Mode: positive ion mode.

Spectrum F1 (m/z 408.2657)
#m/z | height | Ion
131.885 | 69 | 
161.071 | 410 | C9H9N2O+
178.969 | 73 | 
270.836 | 69 | 
376.238 | 578 | C24H30N3O+ (loss of CH4O)
401.117 | 74 | 
408.265 | 1000 | C25H34N3O2+ (precursor)
What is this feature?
Tentative composition C25H34N3O2+. (p = 0.83). RT = 70.6 min.
Possible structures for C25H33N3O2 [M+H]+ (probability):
CCC(O)CC1CCCCCCc2cc1c(C=C1N=C(c3ccc[nH]3)C=C1OC)[nH]2: 14%
something else: 86%

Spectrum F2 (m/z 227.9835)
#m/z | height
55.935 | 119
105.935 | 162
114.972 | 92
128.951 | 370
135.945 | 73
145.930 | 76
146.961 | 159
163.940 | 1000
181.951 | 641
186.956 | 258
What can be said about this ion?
Reads as inorganic or metal-containing ion. (p = 0.80). RT = 70.4 min

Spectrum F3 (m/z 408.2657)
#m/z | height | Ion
50.999 | 50 | 
52.030 | 53 | 
71.986 | 61 | 
161.071 | 412 | C9H9N2O+
175.087 | 82 | C10H11N2O+
376.239 | 558 | C24H30N3O+ (loss of CH4O)
408.264 | 1000 | C25H34N3O2+ (precursor)
Identity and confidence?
C25H34N3O2+; most likely C25H33N3O2 as [M+H]+. No structure assigned. (p = 0.74). RT = 70.3 min.
Possible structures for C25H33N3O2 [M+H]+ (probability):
Premarineosin A, COC1=CC(c2ccc[nH]2)=NC12OC(C)CC1CCCCCCCc3ccc([nH]3)C12: 20%
COC1=CC(c2ccc[nH]2)=NC1=Cc1ccc(CCCCCCCCCC(C)=O)[nH]1: 6%
CCCCC1CCCCC(O)Cc2cc1c(C=C1N=C(c3ccc[nH]3)C=C1OC)[nH]2 (in silico): 3%
something else: 71%

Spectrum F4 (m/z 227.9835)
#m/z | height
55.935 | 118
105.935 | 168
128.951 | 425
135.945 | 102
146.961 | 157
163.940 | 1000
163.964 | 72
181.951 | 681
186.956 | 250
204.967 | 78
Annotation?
Reads as inorganic or metal-containing ion. (p = 0.80). RT = 70.3 min

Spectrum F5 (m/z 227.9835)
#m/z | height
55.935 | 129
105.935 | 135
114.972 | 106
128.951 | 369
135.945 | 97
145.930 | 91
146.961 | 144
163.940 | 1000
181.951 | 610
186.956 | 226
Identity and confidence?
Reads as inorganic or metal-containing ion. (p = 0.80). RT = 70.2 min

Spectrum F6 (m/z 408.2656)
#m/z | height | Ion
148.909 | 56 | 
161.071 | 515 | C9H9N2O+
190.886 | 54 | 
336.170 | 72 | C20H22N3O2+ (loss of C5H12)
361.044 | 59 | 
376.239 | 467 | C24H30N3O+ (loss of CH4O)
391.237 | 74 | C25H31N2O2+ (loss of NH3)
393.243 | 103 | 
408.265 | 1000 | C25H34N3O2+ (precursor)
Best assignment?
C25H34N3O2+; most likely C25H33N3O2 as [M+H]+. No structure assigned. A better scan would help confirm this. (p = 0.71). RT = 70.2 min.
Possible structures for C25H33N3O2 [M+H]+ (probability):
Premarineosin A, COC1=CC(c2ccc[nH]2)=NC12OC(C)CC1CCCCCCCc3ccc([nH]3)C12: 27%
COC1=CC(c2ccc[nH]2)=NC1=Cc1ccc(CCCCCCCCCC(C)=O)[nH]1: 5%
something else: 68%

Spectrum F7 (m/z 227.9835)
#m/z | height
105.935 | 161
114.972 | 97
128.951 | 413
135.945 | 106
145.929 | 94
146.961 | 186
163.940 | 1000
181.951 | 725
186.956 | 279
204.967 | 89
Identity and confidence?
Reads as inorganic or metal-containing ion. (p = 0.80). RT = 70.3 min

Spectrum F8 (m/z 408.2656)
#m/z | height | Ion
72.103 | 55 | 
73.907 | 55 | 
109.094 | 66 | 
161.071 | 414 | C9H9N2O+
269.110 | 63 | 
376.238 | 586 | C24H30N3O+ (loss of CH4O)
385.767 | 64 | 
391.237 | 69 | 
393.241 | 129 | C24H31N3O2+•
408.264 | 1000 | C25H34N3O2+ (precursor)
What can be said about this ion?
Tentative composition C25H34N3O2+. A better scan would help confirm this. (p = 0.82). RT = 70.6 min.
Possible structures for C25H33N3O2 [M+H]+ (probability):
CCC(O)CC1CCCCCCc2cc1c(C=C1N=C(c3ccc[nH]3)C=C1OC)[nH]2: 10%
something else: 90%

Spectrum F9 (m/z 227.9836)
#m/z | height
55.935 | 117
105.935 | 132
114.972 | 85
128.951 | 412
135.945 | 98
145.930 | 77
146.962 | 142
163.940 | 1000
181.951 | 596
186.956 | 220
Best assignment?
Reads as inorganic or metal-containing ion. (p = 0.80). RT = 70.5 min

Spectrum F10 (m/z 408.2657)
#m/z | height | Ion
161.071 | 458 | C9H9N2O+
209.137 | 73 | 
256.301 | 79 | 
369.149 | 71 | 
376.240 | 500 | C24H30N3O+ (loss of CH4O)
391.235 | 102 | 
393.241 | 107 | C24H31N3O2+•
408.264 | 1000 | C25H34N3O2+ (precursor)
What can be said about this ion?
Tentative composition C25H34N3O2+. A better scan would help confirm this. (p = 0.80). RT = 70.4 min

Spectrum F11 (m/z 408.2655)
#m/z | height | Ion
55.064 | 33 | 
94.990 | 45 | 
161.071 | 491 | C9H9N2O+
226.127 | 47 | 
376.238 | 563 | C24H30N3O+ (loss of CH4O)
391.239 | 80 | C25H31N2O2+ (loss of NH3)
393.241 | 53 | 
408.264 | 1000 | C25H34N3O2+ (precursor)
Which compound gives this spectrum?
C25H34N3O2+; most likely C25H33N3O2 as [M+H]+. No structure assigned. A better scan would help confirm this. (p = 0.71). RT = 70.1 min.
Possible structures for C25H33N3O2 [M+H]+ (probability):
Premarineosin A, COC1=CC(c2ccc[nH]2)=NC12OC(C)CC1CCCCCCCc3ccc([nH]3)C12: 27%
COC1=CC(c2ccc[nH]2)=NC1=Cc1ccc(CCCCCCCCCC(C)=O)[nH]1: 5%
something else: 68%

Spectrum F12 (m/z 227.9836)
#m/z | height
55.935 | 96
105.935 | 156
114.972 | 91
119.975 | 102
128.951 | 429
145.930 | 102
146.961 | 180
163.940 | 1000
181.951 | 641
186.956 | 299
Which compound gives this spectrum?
Reads as inorganic or metal-containing ion. (p = 0.80). RT = 70.2 min

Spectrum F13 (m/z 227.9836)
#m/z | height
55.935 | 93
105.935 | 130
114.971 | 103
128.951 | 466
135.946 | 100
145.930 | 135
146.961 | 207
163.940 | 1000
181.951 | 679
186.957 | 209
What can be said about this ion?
Reads as inorganic or metal-containing ion. (p = 0.80). RT = 70.5 min

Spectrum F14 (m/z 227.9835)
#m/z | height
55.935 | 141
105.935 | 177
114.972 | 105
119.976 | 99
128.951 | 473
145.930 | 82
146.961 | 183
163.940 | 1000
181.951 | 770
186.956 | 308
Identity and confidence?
Reads as inorganic or metal-containing ion. (p = 0.80). RT = 70.2 min

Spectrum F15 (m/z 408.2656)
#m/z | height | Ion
53.047 | 54 | 
75.108 | 54 | 
161.071 | 452 | C9H9N2O+
203.179 | 61 | C15H23+
216.764 | 59 | 
376.238 | 552 | C24H30N3O+ (loss of CH4O)
393.241 | 91 | C24H31N3O2+•
408.265 | 1000 | C25H34N3O2+ (precursor)
What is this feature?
C25H34N3O2+; most likely C25H33N3O2 as [M+H]+. No structure assigned. A better scan would help confirm this. (p = 0.71). RT = 70.2 min.
Possible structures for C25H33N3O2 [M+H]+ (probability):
Premarineosin A, COC1=CC(c2ccc[nH]2)=NC12OC(C)CC1CCCCCCCc3ccc([nH]3)C12: 27%
COC1=CC(c2ccc[nH]2)=NC1=Cc1ccc(CCCCCCCCCC(C)=O)[nH]1: 5%
something else: 68%

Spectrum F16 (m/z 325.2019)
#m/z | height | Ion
57.071 | 78 | 
76.883 | 25 | 
153.055 | 59 | C8H9O3+
181.050 | 34 | 
209.117 | 902 | C12H17O3+
230.999 | 30 | 
237.112 | 1000 | C13H17O4+ (loss of C5H12O)
269.138 | 130 | C14H21O5+ (loss of C4H8)
What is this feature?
C18H29O5+; most likely C18H28O5 as [M+H]+. No structure assigned. (p = 0.82). RT = 70.6 min

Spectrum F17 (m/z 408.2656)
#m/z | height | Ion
65.887 | 46 | 
91.883 | 60 | 
146.912 | 55 | 
161.071 | 470 | C9H9N2O+
175.086 | 62 | C10H11N2O+
255.000 | 46 | 
284.257 | 48 | 
376.237 | 573 | 
393.242 | 146 | C24H31N3O2+•
408.264 | 1000 | C25H34N3O2+ (precursor)
Best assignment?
C25H34N3O2+; most likely C25H33N3O2 as [M+H]+. No structure assigned. A better scan would help confirm this. (p = 0.71). RT = 70.1 min.
Possible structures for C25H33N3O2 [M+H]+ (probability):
Premarineosin A, COC1=CC(c2ccc[nH]2)=NC12OC(C)CC1CCCCCCCc3ccc([nH]3)C12: 27%
COC1=CC(c2ccc[nH]2)=NC1=Cc1ccc(CCCCCCCCCC(C)=O)[nH]1: 5%
something else: 68%

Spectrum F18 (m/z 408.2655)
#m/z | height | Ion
91.876 | 78 | 
121.863 | 50 | 
161.071 | 555 | C9H9N2O+
268.107 | 67 | 
376.238 | 672 | C24H30N3O+ (loss of CH4O)
377.653 | 69 | 
393.244 | 100 | 
408.264 | 1000 | C25H34N3O2+ (precursor)
Best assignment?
C25H34N3O2+; most likely C25H33N3O2 as [M+H]+. No structure assigned. A better scan would help confirm this. (p = 0.71). RT = 70.2 min.
Possible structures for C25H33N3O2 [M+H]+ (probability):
Premarineosin A, COC1=CC(c2ccc[nH]2)=NC12OC(C)CC1CCCCCCCc3ccc([nH]3)C12: 27%
COC1=CC(c2ccc[nH]2)=NC1=Cc1ccc(CCCCCCCCCC(C)=O)[nH]1: 5%
something else: 68%

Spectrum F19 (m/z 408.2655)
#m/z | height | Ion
161.070 | 372 | C9H9N2O+
204.197 | 50 | C11H26NO2+
376.238 | 513 | C24H30N3O+ (loss of CH4O)
380.695 | 54 | 
391.237 | 61 | 
393.238 | 90 | 
408.265 | 1000 | C25H34N3O2+ (precursor)
Identity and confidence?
C25H34N3O2+; most likely C25H33N3O2 as [M+H]+. No structure assigned. A better scan would help confirm this. (p = 0.71). RT = 70.1 min.
Possible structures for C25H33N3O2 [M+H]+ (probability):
Premarineosin A, COC1=CC(c2ccc[nH]2)=NC12OC(C)CC1CCCCCCCc3ccc([nH]3)C12: 27%
COC1=CC(c2ccc[nH]2)=NC1=Cc1ccc(CCCCCCCCCC(C)=O)[nH]1: 5%
something else: 68%

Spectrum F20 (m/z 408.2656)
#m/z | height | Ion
60.021 | 50 | 
91.883 | 59 | 
161.071 | 423 | C9H9N2O+
270.127 | 53 | 
376.238 | 669 | C24H30N3O+ (loss of CH4O)
393.239 | 80 | 
408.264 | 1000 | C25H34N3O2+ (precursor)
What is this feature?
C25H34N3O2+; most likely C25H33N3O2 as [M+H]+. No structure assigned. A better scan would help confirm this. (p = 0.71). RT = 70.3 min.
Possible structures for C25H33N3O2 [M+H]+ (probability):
Premarineosin A, COC1=CC(c2ccc[nH]2)=NC12OC(C)CC1CCCCCCCc3ccc([nH]3)C12: 27%
COC1=CC(c2ccc[nH]2)=NC1=Cc1ccc(CCCCCCCCCC(C)=O)[nH]1: 5%
something else: 68%

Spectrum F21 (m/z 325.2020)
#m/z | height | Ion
57.071 | 55 | 
209.117 | 989 | C12H17O3+
229.163 | 68 | 
237.112 | 1000 | C13H17O4+ (loss of C5H12O)
269.139 | 142 | C14H21O5+ (loss of C4H8)
Annotation?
C18H29O5+; most likely C18H28O5 as [M+H]+. No structure assigned. A better scan would help confirm this. (p = 0.78). RT = 70.5 min

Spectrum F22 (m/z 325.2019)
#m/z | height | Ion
57.071 | 78 | C4H9+
91.884 | 28 | 
111.045 | 48 | C6H7O2+
153.054 | 44 | C8H9O3+
181.049 | 33 | 
207.035 | 25 | 
209.117 | 997 | C12H17O3+
237.112 | 1000 | C13H17O4+ (loss of C5H12O)
269.139 | 108 | C14H21O5+ (loss of C4H8)
321.975 | 25 | 
Annotation?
C18H29O5+; most likely C18H28O5 as [M+H]+. No structure assigned. (p = 0.82). RT = 70.6 min

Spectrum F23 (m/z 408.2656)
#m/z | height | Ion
69.087 | 66 | 
75.046 | 61 | 
83.935 | 55 | 
97.082 | 63 | 
161.071 | 514 | C9H9N2O+
180.051 | 63 | 
200.933 | 81 | 
376.238 | 531 | C24H30N3O+ (loss of CH4O)
393.238 | 99 | 
408.264 | 1000 | C25H34N3O2+ (precursor)
What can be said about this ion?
Tentative composition C25H34N3O2+. A better scan would help confirm this. (p = 0.80). RT = 70.3 min

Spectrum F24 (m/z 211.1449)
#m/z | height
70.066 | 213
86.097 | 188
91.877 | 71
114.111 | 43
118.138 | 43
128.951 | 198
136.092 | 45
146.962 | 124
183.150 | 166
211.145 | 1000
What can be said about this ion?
C11H19N2O2+; most likely C11H18N2O2 as [M+H]+. No structure assigned. RT = 70.5 min

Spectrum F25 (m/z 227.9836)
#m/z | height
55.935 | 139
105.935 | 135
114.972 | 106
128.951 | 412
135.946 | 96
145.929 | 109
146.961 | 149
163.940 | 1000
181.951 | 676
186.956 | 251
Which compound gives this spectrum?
Reads as inorganic or metal-containing ion. (p = 0.80). RT = 70.3 min

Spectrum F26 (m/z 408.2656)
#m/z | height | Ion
92.926 | 59 | 
115.989 | 63 | 
121.936 | 56 | 
146.896 | 75 | 
161.071 | 489 | C9H9N2O+
175.087 | 59 | C10H11N2O+
376.238 | 575 | C24H30N3O+ (loss of CH4O)
393.242 | 122 | C24H31N3O2+•
408.264 | 1000 | C25H34N3O2+ (precursor)
Best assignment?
C25H34N3O2+; most likely C25H33N3O2 as [M+H]+. No structure assigned. A better scan would help confirm this. (p = 0.71). RT = 70.3 min.
Possible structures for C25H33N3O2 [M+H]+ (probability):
Premarineosin A, COC1=CC(c2ccc[nH]2)=NC12OC(C)CC1CCCCCCCc3ccc([nH]3)C12: 27%
COC1=CC(c2ccc[nH]2)=NC1=Cc1ccc(CCCCCCCCCC(C)=O)[nH]1: 5%
something else: 68%

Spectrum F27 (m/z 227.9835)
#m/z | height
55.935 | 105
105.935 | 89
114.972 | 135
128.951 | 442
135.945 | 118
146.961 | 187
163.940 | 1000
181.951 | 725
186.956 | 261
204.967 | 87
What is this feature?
Reads as inorganic or metal-containing ion. (p = 0.80). RT = 70.1 min

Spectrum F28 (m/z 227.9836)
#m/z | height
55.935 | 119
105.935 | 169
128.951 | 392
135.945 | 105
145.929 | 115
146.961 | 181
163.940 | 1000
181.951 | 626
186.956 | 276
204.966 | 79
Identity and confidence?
Reads as inorganic or metal-containing ion. (p = 0.80). RT = 70.4 min

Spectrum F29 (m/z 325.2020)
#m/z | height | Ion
57.071 | 77 | C4H9+
91.884 | 49 | 
123.997 | 48 | 
148.910 | 47 | 
153.055 | 54 | C8H9O3+
209.117 | 1000 | C12H17O3+
237.112 | 966 | C13H17O4+ (loss of C5H12O)
251.128 | 63 | C14H19O4+ (loss of C4H10O)
269.138 | 122 | C14H21O5+ (loss of C4H8)
290.163 | 49 | 
Annotation?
C18H29O5+; most likely C18H28O5 as [M+H]+. No structure assigned. (p = 0.81). RT = 70.5 min

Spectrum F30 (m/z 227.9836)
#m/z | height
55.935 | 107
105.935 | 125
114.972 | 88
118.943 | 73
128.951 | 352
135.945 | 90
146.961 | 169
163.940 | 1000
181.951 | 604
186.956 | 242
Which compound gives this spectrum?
Reads as inorganic or metal-containing ion. (p = 0.80). RT = 70.3 min

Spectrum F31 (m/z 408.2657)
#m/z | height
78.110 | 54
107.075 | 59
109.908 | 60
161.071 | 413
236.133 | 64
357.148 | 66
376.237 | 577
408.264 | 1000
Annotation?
Tentative composition C25H34N3O2+. RT = 70.4 min

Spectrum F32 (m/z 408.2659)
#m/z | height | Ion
133.972 | 49 | 
161.071 | 406 | C9H9N2O+
376.238 | 547 | C24H30N3O+ (loss of CH4O)
393.240 | 70 | 
408.264 | 1000 | C25H34N3O2+ (precursor)
What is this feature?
C25H34N3O2+; most likely C25H33N3O2 as [M+H]+. No structure assigned. (p = 0.76). RT = 70.4 min.
Possible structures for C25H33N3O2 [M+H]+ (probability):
Premarineosin A, COC1=CC(c2ccc[nH]2)=NC12OC(C)CC1CCCCCCCc3ccc([nH]3)C12: 21%
COC1=CC(c2ccc[nH]2)=NC1=Cc1ccc(CCCCCCCCCC(C)=O)[nH]1: 6%
CCCCC1CCCCC(O)Cc2cc1c(C=C1N=C(c3ccc[nH]3)C=C1OC)[nH]2 (in silico): 3%
something else: 70%

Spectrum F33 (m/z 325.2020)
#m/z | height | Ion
57.071 | 52 | C4H9+
83.922 | 32 | 
101.960 | 33 | 
112.122 | 30 | 
181.049 | 51 | C9H9O4+
191.107 | 37 | 
209.117 | 983 | C12H17O3+
237.112 | 1000 | C13H17O4+ (loss of C5H12O)
252.836 | 39 | 
269.138 | 102 | C14H21O5+ (loss of C4H8)
What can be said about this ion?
C18H29O5+; most likely C18H28O5 as [M+H]+. No structure assigned. (p = 0.82). RT = 70.6 min

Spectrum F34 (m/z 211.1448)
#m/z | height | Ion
70.066 | 265 | C4H8N+
86.097 | 144 | C5H12N+
91.877 | 49 | 
126.996 | 52 | 
128.951 | 126 | 
143.121 | 46 | 
146.962 | 73 | 
147.116 | 56 | 
183.149 | 110 | C10H19N2O+ (loss of CO)
211.145 | 1000 | C11H19N2O2+ (precursor)
Which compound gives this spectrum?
C11H19N2O2+; most likely C11H18N2O2 as [M+H]+. No structure assigned. Class: Carboxylic acids and derivatives. (p = 0.89). RT = 70.6 min.
Possible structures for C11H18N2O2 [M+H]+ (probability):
Cyclo(proline-leucine), CC(C)CC1NC(=O)C2CCCN2C1=O: 39%
CCCCC1NC(=O)C2CCCN2C1=O: 6%
something else: 55%

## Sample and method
Sample origin: Streptomyces coelicolor
Acquired on: Diones UltiMate 3000
Preparation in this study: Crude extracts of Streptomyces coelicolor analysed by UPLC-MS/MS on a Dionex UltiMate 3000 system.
Title: Streptomyces data August 2019
Tags: Streptomyces
Accession: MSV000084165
